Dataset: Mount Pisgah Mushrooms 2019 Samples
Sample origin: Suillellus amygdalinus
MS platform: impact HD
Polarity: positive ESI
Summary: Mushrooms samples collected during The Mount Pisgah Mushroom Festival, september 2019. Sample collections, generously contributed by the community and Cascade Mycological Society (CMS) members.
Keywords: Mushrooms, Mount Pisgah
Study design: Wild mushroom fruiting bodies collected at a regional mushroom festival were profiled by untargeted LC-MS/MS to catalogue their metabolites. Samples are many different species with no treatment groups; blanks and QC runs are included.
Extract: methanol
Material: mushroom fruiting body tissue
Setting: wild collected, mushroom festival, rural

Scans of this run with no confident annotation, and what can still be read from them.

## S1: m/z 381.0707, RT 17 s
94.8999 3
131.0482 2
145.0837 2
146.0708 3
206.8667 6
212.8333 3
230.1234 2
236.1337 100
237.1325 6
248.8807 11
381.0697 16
Reads as inorganic or metal-containing ion. This scan alone may not settle the call.

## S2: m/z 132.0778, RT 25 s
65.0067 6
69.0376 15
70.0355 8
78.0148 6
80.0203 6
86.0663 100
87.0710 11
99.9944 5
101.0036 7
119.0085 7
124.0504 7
C4H10N3O2+; most likely C4H9N3O2 as [M+H]+. No structure assigned. Some main peaks are unassigned, so the spectrum may be mixed.

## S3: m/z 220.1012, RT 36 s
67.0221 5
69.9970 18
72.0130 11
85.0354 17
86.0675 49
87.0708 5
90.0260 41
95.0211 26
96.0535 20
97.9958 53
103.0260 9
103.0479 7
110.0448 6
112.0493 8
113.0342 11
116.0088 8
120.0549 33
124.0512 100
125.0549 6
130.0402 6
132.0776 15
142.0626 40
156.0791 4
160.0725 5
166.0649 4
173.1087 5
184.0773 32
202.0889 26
No confident match or formula.

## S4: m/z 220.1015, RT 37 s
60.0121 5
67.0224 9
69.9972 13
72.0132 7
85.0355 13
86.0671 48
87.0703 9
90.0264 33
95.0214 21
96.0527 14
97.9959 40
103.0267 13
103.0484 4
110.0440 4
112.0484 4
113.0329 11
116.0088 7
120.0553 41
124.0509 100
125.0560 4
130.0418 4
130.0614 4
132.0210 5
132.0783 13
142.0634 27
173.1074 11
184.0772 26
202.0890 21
Small ions: 173.1074 C11H13N2+.

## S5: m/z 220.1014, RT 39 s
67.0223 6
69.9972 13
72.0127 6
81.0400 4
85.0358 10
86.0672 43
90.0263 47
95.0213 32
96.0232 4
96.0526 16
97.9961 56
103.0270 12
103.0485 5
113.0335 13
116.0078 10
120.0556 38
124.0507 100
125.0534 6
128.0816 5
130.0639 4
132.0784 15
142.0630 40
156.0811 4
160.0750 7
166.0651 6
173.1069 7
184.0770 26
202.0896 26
Mass differences fit H2O to 202.0896. Small ions: 173.1069 C11H13N2+.

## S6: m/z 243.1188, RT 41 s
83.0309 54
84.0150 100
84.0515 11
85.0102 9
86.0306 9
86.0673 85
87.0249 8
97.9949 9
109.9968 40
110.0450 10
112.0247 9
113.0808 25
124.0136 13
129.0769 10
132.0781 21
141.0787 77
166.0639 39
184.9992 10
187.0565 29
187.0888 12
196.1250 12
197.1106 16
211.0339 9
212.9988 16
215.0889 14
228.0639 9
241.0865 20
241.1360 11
Mass differences fit C4H8 to 187.0565.

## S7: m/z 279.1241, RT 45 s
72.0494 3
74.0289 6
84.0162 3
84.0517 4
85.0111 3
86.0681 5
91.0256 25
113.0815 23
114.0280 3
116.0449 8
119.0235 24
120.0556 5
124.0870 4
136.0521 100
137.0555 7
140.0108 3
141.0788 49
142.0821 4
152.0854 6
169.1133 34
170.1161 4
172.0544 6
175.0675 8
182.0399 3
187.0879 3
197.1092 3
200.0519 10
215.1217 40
Small ions: 120.0556 C6H6N3+, 113.0815 C4H9N4+.

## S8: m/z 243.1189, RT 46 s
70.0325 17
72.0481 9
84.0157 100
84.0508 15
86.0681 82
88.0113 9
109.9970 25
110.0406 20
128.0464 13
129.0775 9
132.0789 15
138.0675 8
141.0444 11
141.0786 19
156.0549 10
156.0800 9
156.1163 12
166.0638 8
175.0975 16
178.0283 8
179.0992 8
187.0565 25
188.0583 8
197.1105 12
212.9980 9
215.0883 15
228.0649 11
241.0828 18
Mass differences fit C4H8 to 187.0565.

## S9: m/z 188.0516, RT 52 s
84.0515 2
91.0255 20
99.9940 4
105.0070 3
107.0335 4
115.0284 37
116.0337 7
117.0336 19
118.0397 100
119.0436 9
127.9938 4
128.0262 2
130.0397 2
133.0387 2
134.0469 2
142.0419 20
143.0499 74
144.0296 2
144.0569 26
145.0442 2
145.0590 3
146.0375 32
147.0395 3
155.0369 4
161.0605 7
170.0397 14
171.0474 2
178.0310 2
Mass differences fit H2O to 170.0397.

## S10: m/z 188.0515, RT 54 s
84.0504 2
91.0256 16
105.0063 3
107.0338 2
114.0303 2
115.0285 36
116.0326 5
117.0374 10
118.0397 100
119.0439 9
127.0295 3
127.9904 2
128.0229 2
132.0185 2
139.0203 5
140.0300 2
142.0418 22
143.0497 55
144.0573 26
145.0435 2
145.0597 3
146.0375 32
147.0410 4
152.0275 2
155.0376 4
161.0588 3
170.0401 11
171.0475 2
Mass differences fit H2O to 170.0401.

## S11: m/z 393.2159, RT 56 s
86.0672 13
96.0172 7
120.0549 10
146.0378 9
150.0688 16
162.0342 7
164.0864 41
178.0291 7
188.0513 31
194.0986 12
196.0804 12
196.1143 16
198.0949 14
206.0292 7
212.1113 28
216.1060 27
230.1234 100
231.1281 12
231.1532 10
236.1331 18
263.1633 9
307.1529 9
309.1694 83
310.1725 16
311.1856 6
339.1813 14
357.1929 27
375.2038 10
Mass differences fit H2O to 375.2038, 2 H2O to 357.1929. Small ions: 120.0549 C6H6N3+.

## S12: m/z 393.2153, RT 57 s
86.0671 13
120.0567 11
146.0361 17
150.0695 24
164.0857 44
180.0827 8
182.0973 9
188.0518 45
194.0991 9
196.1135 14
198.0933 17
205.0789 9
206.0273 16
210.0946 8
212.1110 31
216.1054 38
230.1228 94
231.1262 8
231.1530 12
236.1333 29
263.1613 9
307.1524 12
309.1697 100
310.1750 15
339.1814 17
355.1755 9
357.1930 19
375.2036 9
Mass differences fit 2 H2O to 357.1930, 3 H2O to 339.1814.

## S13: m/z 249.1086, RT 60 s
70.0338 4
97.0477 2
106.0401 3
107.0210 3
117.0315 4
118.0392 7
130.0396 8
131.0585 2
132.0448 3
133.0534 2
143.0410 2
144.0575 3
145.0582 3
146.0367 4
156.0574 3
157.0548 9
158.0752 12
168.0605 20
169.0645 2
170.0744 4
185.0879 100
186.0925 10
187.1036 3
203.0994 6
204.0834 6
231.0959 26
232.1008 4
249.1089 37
Small ions: 130.0396 C7H4N3+, 118.0392 C6H4N3+.

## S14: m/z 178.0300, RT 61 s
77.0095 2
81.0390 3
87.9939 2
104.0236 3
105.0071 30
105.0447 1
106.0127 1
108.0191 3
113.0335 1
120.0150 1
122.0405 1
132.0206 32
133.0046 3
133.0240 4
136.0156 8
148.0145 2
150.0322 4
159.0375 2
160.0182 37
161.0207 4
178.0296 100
Mass differences fit H2O to 160.0182.

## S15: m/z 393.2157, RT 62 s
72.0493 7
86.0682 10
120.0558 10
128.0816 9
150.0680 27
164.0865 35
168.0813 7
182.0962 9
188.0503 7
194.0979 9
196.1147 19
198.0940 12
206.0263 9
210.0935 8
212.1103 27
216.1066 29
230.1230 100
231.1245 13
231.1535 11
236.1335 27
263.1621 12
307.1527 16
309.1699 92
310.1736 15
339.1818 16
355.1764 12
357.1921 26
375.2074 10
Mass differences fit 3 H2O to 339.1818. Small ions: 128.0816 C5H10N3O+.

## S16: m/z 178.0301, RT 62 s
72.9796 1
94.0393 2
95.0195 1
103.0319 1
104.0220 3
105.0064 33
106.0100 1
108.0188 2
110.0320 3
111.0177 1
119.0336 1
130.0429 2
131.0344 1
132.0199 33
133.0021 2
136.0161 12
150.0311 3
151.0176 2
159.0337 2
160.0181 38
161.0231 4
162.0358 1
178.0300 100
Mass differences fit H2O to 160.0181.

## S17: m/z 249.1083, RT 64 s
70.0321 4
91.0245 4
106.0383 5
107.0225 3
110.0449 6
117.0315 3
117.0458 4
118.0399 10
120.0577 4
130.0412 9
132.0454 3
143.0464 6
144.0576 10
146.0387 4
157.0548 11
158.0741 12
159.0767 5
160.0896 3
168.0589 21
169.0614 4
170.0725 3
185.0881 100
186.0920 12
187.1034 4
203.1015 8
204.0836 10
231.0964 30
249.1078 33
Mass differences fit H2O to 231.0964. Small ions: 118.0399 C6H4N3+.

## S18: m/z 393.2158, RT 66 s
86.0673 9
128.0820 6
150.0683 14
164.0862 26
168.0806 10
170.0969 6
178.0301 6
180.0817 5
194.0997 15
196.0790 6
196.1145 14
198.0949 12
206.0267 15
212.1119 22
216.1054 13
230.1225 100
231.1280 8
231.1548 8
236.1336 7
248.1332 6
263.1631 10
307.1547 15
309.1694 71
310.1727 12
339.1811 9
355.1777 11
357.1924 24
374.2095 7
Mass differences fit 2 H2O to 357.1924. Small ions: 170.0969 C12H12N+.

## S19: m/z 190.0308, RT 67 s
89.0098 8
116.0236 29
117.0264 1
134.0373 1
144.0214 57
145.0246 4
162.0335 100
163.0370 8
Likely calcium adduct ion: CaC6H13NOCl+.
